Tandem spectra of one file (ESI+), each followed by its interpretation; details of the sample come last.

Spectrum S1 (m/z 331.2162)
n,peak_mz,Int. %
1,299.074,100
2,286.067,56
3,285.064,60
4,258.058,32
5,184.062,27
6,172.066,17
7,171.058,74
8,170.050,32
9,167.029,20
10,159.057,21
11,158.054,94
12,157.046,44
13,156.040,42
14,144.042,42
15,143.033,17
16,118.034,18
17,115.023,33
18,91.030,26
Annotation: Best ion formula, uncertain: C23H27N2+. This scan alone may not settle the call. Much of the strong signal is not assigned to this ion. RT = 1.7 min

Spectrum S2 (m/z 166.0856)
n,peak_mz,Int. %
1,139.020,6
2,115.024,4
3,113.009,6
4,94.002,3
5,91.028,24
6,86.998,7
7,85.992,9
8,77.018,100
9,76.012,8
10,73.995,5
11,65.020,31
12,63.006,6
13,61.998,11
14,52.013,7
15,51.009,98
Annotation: C9H12NO2+; most likely C9H11NO2 as [M+H]+. No structure assigned. Much of the strong signal is not assigned to this ion. RT = 1.7 min

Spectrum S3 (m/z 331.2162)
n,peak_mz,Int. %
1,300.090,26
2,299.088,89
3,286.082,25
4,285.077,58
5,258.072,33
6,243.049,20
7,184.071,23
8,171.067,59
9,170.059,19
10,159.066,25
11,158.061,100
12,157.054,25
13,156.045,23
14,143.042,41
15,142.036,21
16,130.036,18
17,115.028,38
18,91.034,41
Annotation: Best ion formula, uncertain: C23H27N2+. This scan alone may not settle the call. Much of the strong signal is not assigned to this ion. RT = 1.7 min

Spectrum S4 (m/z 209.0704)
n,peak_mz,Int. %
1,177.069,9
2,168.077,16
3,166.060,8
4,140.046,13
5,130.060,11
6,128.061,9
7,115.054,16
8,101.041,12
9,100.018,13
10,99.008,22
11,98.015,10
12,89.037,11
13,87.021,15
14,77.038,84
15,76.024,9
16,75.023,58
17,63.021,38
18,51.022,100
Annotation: Ranked ion formulas (unconfirmed): C13H9N2O+ (57% of fragment height); C11H14O2P+ (53% of fragment height); C12H14ClO+ (53% of fragment height). If right, neutral C13H8N2O, [M+H]+. Under C13H9N2O+: main product ions: 115.054 C9H7+, 89.037 C7H5+, 77.038 C6H5+, 63.021 C5H3+, 51.022 C4H3+. RT = 1.7 min

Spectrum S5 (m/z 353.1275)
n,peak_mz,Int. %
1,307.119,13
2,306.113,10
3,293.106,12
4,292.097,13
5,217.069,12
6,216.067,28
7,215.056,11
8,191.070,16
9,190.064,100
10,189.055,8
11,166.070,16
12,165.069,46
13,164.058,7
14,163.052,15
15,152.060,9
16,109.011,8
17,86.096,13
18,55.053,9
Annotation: Losses from the precursor: C2H4O2 to 293.106. Low-mass fragments fit 86.096 C5H12N+, 55.053 C4H7+. Ranked ion formulas (unconfirmed): C15H21N4O4S+ (100% of fragment height). RT = 1.8 min

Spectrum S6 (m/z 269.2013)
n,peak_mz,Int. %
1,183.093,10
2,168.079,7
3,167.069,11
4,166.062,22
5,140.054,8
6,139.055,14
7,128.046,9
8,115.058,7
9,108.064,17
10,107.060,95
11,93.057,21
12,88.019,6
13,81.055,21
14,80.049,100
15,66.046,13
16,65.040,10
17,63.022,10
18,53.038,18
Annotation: [M+H]+ of C18H24N2, probably 6PPD, CC(C)CC(C)Nc1ccc(Nc2ccccc2)cc1. Likely class: Organonitrogen compounds. RT = 1.8 min.
Peak assignments: 183.093 C12H11N2+ (C6H14 lost) | 168.079 C12H10N+ | 139.055 C11H7+ | 107.060 C6H7N2+ | 80.049 C5H6N+ | 65.040 C5H5+ | 63.022 C5H3+ | 53.038 C4H5+
Possible structures for C18H24N2 [M+H]+ (probability): 6PPD, CC(C)CC(C)Nc1ccc(Nc2ccccc2)cc1, p=88% | 4-N-hexan-2-yl-1-N-phenylbenzene-1,4-diamine, CCCCC(C)Nc1ccc(Nc2ccccc2)cc1, p=4% | none of these, p=8%

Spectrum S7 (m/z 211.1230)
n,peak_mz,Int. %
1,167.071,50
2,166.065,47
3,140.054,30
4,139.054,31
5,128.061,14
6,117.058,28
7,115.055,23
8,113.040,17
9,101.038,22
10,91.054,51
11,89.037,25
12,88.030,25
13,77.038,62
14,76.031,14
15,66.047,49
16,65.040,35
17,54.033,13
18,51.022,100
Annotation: C14H15N2+; most likely C14H14N2 as [M+H]+. No structure assigned. RT = 1.8 min.
Peak assignments: 166.065 C12H8N+ (C2H7N lost) | 139.054 C11H7+ (C3H8N2 lost) | 115.055 C9H7+ (C5H8N2 lost) | 101.038 C8H5+ | 91.054 C7H7+ | 89.037 C7H5+ | 77.038 C6H5+ | 65.040 C5H5+ | 54.033 C3H4N+ | 51.022 C4H3+
Possible structures for C14H14N2 [M+H]+ (probability): N,N-diphenylaziridin-1-amine, c1ccc(N(c2ccccc2)N2CC2)cc1, p=7% | 2-ethenyl-1,1-diphenylhydrazine, C=CNN(c1ccccc1)c1ccccc1, p=5% | none of these, p=88%

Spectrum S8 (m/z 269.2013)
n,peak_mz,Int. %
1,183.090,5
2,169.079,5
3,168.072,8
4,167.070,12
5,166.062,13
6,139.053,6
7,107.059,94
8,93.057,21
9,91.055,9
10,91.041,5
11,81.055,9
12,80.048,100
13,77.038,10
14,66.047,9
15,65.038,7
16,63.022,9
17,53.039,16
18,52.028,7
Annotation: [M+H]+ of C18H24N2, probably 6PPD, CC(C)CC(C)Nc1ccc(Nc2ccccc2)cc1. RT = 1.8 min.
Peak assignments: 183.090 C12H11N2+ (C6H14 lost) | 139.053 C11H7+ | 107.059 C6H7N2+ | 91.055 C7H7+ | 80.048 C5H6N+ | 77.038 C6H5+ phenyl | 65.038 C5H5+ | 63.022 C5H3+ | 53.039 C4H5+
Possible structures for C18H24N2 [M+H]+ (probability): 6PPD, CC(C)CC(C)Nc1ccc(Nc2ccccc2)cc1, p=88% | 4-N-hexan-2-yl-1-N-phenylbenzene-1,4-diamine, CCCCC(C)Nc1ccc(Nc2ccccc2)cc1, p=4% | none of these, p=8%

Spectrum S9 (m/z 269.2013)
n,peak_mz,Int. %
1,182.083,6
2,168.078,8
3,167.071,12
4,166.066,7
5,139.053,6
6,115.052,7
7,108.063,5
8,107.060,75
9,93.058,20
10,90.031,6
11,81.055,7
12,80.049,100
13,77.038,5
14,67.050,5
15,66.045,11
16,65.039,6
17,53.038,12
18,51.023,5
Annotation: [M+H]+ of C18H24N2, probably 6PPD, CC(C)CC(C)Nc1ccc(Nc2ccccc2)cc1. Likely class: Organonitrogen compounds. RT = 1.8 min.
Peak assignments: 139.053 C11H7+ | 107.060 C6H7N2+ | 80.049 C5H6N+ | 77.038 C6H5+ phenyl | 65.039 C5H5+ | 53.038 C4H5+ | 51.023 C4H3+
Possible structures for C18H24N2 [M+H]+ (probability): 6PPD, CC(C)CC(C)Nc1ccc(Nc2ccccc2)cc1, p=89% | 4-N-hexan-2-yl-1-N-phenylbenzene-1,4-diamine, CCCCC(C)Nc1ccc(Nc2ccccc2)cc1, p=4% | none of these, p=7%

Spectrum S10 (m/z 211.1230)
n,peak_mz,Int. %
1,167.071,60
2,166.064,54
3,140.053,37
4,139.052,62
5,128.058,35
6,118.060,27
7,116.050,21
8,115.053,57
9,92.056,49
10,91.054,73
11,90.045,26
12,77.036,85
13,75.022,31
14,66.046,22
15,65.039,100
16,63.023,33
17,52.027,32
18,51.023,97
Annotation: C14H15N2+; most likely C14H14N2 as [M+H]+. No structure assigned. RT = 1.8 min.
Peak assignments: 166.064 C12H8N+ (C2H7N lost) | 139.052 C11H7+ (C3H8N2 lost) | 116.050 C8H6N+ (C6H9N lost) | 115.053 C9H7+ (C5H8N2 lost) | 91.054 C7H7+ | 65.039 C5H5+ | 63.023 C5H3+ | 51.023 C4H3+
Possible structures for C14H14N2 [M+H]+ (probability): N,N-diphenylaziridin-1-amine, c1ccc(N(c2ccccc2)N2CC2)cc1, p=7% | 2-ethenyl-1,1-diphenylhydrazine, C=CNN(c1ccccc1)c1ccccc1, p=5% | none of these, p=88%

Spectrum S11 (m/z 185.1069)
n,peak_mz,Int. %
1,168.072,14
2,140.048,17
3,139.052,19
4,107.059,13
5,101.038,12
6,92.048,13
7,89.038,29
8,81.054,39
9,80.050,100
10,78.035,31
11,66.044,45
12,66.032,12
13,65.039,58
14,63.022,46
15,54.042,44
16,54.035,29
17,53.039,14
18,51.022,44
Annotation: Tentatively N-Phenyl-1,4-benzenediamine, Nc1ccc(Nc2ccccc2)cc1 or a related isomer (C12H12N2, [M+H]+). RT = 1.8 min.
Peak assignments: 140.048 C10H6N+ (C2H7N lost) | 139.052 C11H7+ (CH6N2 lost) | 107.059 C6H7N2+ (C6H6 lost) | 101.038 C8H5+ (C4H8N2 lost) | 92.048 C6H6N+ (C6H7N lost) | 89.038 C7H5+ (C5H8N2 lost) | 80.050 C5H6N+ | 78.035 C5H4N+ | 66.032 C4H4N+ | 65.039 C5H5+ | 63.022 C5H3+ | 54.035 C3H4N+ | 53.039 C4H5+ | 51.022 C4H3+
Possible structures for C12H12N2 [M+H]+ (probability): N-Phenyl-1,4-benzenediamine, Nc1ccc(Nc2ccccc2)cc1, p=25% | none of these, p=75%

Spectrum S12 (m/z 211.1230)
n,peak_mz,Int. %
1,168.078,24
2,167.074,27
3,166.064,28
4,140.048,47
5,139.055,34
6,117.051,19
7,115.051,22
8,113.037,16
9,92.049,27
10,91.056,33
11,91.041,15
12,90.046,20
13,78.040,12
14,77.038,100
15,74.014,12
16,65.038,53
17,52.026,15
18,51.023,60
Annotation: C14H15N2+; most likely C14H14N2 as [M+H]+. No structure assigned. RT = 1.8 min.
Peak assignments: 166.064 C12H8N+ (C2H7N lost) | 140.048 C10H6N+ (C4H9N lost) | 139.055 C11H7+ (C3H8N2 lost) | 113.037 C9H5+ (C5H10N2 lost) | 92.049 C6H6N+ | 77.038 C6H5+ | 65.038 C5H5+ | 51.023 C4H3+
Possible structures for C14H14N2 [M+H]+ (probability): N,N-diphenylaziridin-1-amine, c1ccc(N(c2ccccc2)N2CC2)cc1, p=7% | 2-ethenyl-1,1-diphenylhydrazine, C=CNN(c1ccccc1)c1ccccc1, p=5% | none of these, p=88%

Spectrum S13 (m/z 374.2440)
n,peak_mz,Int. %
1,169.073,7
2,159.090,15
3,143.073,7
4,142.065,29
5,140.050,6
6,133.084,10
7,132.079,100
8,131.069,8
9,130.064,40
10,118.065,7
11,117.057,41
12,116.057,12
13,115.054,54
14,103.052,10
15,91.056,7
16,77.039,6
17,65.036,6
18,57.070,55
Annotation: Low-mass fragments fit 142.065 C10H8N+, 77.039 C6H5+, 57.070 C4H9+. RT = 1.8 min

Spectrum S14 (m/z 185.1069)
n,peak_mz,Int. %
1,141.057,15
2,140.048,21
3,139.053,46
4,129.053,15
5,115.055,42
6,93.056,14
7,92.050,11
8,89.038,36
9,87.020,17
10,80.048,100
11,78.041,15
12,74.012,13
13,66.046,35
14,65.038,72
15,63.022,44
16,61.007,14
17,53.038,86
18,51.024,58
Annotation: C12H13N2+; most likely C12H12N2 as [M+H]+. No structure assigned. RT = 1.8 min.
Peak assignments: 140.048 C10H6N+ (C2H7N lost) | 139.053 C11H7+ (CH6N2 lost) | 115.055 C9H7+ (C3H6N2 lost) | 92.050 C6H6N+ (C6H7N lost) | 89.038 C7H5+ (C5H8N2 lost) | 65.038 C5H5+ | 63.022 C5H3+ | 53.038 C4H5+ | 51.024 C4H3+

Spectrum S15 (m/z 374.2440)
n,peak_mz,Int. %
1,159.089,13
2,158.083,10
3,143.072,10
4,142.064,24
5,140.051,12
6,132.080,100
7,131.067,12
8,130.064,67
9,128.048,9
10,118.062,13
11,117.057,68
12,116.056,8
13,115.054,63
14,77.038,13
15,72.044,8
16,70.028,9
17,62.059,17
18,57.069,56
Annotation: Low-mass fragments fit 132.080 C9H10N+, 115.054 C9H7+, 77.038 C6H5+, 72.044 C3H6NO+, 70.028 C3H4NO+, 62.059 C2H8NO+, 57.069 C4H9+. RT = 1.8 min

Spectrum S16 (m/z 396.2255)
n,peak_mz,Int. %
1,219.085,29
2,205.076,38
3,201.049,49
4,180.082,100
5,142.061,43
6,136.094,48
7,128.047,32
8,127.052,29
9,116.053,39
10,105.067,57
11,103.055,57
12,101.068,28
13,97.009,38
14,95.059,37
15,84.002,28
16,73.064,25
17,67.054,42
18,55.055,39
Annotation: Low-mass fragments fit 55.055 C4H7+. RT = 1.8 min

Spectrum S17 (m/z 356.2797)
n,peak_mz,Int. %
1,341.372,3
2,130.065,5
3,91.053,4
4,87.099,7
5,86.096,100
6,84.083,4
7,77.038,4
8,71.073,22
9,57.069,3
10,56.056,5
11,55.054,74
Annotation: Best ion formula, uncertain: C20H38NO4+. This scan alone may not settle the call. RT = 1.9 min.
Peak assignments: 130.065 C9H8N+ | 91.053 C7H7+ | 86.096 C5H12N+ | 55.054 C4H7+

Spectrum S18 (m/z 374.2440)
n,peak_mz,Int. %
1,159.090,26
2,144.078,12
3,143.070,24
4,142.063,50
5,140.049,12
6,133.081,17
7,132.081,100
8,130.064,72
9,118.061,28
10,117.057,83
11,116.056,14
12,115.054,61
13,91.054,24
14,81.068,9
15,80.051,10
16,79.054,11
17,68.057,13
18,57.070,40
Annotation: Low-mass fragments fit 132.081 C9H10N+, 115.054 C9H7+, 57.070 C4H9+. RT = 1.9 min

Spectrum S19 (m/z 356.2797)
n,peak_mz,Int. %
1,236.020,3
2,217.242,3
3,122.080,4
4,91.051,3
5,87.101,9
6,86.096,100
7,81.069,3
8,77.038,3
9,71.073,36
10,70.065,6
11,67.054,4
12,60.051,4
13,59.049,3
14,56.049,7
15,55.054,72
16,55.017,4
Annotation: Best ion formula, uncertain: C20H38NO4+. This scan alone may not settle the call. RT = 1.9 min.
Peak assignments: 86.096 C5H12N+ | 70.065 C4H8N+ | 56.049 C3H6N+ | 55.054 C4H7+ | 55.017 C3H3O+

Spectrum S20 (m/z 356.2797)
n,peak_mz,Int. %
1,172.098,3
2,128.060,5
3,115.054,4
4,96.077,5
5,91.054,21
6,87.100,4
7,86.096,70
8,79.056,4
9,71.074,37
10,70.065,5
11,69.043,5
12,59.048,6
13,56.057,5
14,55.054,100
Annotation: Best ion formula, uncertain: C20H38NO4+. This scan alone may not settle the call. RT = 1.9 min.
Peak assignments: 115.054 C9H7+ | 91.054 C7H7+ | 86.096 C5H12N+ | 70.065 C4H8N+ | 59.048 C3H7O+ | 55.054 C4H7+

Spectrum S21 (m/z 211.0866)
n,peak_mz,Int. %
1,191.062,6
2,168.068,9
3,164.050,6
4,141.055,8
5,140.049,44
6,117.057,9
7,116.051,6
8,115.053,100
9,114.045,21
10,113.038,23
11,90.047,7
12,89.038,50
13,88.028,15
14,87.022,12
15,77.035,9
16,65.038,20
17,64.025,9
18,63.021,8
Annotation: C13H11N2O+; most likely C13H10N2O as [M+H]+. No structure assigned. RT = 1.9 min.
Peak assignments: 140.049 C10H6N+ (C3H5NO lost) | 115.053 C9H7+ (C4H4N2O lost) | 113.038 C9H5+ (C4H6N2O lost) | 89.038 C7H5+ | 65.038 C5H5+

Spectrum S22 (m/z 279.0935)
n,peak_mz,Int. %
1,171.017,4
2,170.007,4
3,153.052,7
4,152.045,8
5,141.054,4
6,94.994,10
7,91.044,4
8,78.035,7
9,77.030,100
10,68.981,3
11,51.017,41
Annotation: Best ion formula, uncertain: C18H16OP+. This scan alone may not settle the call. Much of the strong signal is not assigned to this ion. RT = 1.9 min

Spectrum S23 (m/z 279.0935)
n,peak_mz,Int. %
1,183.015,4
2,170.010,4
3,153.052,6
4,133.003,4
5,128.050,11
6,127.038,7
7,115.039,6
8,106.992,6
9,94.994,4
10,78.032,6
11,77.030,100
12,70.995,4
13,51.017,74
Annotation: Best ion formula, uncertain: C18H16OP+. This scan alone may not settle the call. Much of the strong signal is not assigned to this ion. RT = 1.9 min

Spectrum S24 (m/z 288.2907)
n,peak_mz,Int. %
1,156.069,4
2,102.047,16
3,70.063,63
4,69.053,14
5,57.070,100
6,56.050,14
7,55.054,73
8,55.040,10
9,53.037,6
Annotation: Best ion formula, uncertain: C17H38NO2+. RT = 2.0 min.
Peak assignments: 57.070 C4H9+ | 55.054 C4H7+ | 53.037 C4H5+

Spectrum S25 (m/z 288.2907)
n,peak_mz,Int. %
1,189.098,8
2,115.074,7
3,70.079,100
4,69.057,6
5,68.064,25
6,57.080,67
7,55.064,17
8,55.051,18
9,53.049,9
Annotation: Best ion formula, uncertain: C17H38NO2+. This scan alone may not settle the call. Much of the strong signal is not assigned to this ion. RT = 2.0 min

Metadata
Sample origin: Antarctic bacteria
Instrument: Agilent QTOF
Medium: YES
Title: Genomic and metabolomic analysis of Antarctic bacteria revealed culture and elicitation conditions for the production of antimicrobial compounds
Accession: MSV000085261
